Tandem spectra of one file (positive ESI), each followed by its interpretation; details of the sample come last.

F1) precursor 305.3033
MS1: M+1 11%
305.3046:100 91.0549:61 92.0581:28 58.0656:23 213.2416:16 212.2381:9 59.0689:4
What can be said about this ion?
[M]+ of C21H38N: Benzododecinium, CCCCCCCCCCCC[N+](C)(C)Cc1ccccc1, or an isomer much like it. Class: Benzene and substituted derivatives. What was isolated is the M+1 isotope of that ion. Retention time: 2.7 min. CE 35.

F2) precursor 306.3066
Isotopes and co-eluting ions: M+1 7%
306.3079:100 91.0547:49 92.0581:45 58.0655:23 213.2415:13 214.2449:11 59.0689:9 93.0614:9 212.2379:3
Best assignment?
Tentative composition C21H38N+. What was isolated is the M+2 isotope of that ion. Retention time: 2.7 min. CE 35.

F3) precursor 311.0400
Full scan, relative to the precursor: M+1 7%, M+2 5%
175.0023:100[C5H4KN4O+] 220.1420:7 68.0551:7 155.1483:6 94.9692:6 112.8960:5 62.0570:5 58.0822:5 59.0753:5
Best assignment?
Tentative composition C10H8KN8O2+. This ion alone may not settle the call. Retention time: 2.7 min. CE 35.

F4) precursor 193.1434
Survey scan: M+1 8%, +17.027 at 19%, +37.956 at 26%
59.0495:100[C3H7O+] 173.5348:8 67.3479:5 80.8282:5 50.0475:5 96.6924:5 87.0543:5 105.4663:4 102.6572:4
What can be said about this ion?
C9H21O4+; most likely C9H20O4 as [M+H]+. No structure assigned. Class: Organooxygen compounds. A better scan would help confirm this. Retention time: 2.7 min. CE 35.
Chance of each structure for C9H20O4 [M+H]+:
17% 2-[2-(2-hydroxypropoxy)propoxy]propan-1-ol, CC(O)COC(C)COC(C)CO
9% 1-[2-(2-hydroxypropoxy)propoxy]propan-2-ol, CC(O)COCC(C)OCC(C)O
6% 3-[3-(3-hydroxypropoxy)propoxy]propan-1-ol, OCCCOCCCOCCCO
68% something else

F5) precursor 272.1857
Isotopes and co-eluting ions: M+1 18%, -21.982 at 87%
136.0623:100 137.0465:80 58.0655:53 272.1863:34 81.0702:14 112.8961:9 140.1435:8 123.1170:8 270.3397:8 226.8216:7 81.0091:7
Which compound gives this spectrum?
Tentative composition C14H26NO4+. Retention time: 2.7 min. CE 35.

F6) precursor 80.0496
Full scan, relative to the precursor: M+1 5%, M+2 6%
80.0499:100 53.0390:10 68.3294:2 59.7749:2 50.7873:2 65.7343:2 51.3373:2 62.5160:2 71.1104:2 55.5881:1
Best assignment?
The ion is C5H6N+. A better scan would help confirm this. Retention time: 2.7 min. CE 35.

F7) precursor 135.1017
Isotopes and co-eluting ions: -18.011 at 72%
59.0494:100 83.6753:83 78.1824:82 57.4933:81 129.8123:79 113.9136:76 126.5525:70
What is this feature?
The ion is C6H15O3+. A better scan would help confirm this. Some main peaks are unassigned, so the spectrum may be mixed. Retention time: 2.7 min. CE 35.

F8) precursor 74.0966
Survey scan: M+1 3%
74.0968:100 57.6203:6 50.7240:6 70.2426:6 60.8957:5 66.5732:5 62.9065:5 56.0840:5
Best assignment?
Tentative composition C4H12N+. Retention time: 2.7 min. CE 35.

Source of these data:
Organism: Vibrio cholerae
MS platform: Thermo Fusion Orbitrap
Material: bacterial cells
Method: hilic pos
Strain: N16961 background
Sample: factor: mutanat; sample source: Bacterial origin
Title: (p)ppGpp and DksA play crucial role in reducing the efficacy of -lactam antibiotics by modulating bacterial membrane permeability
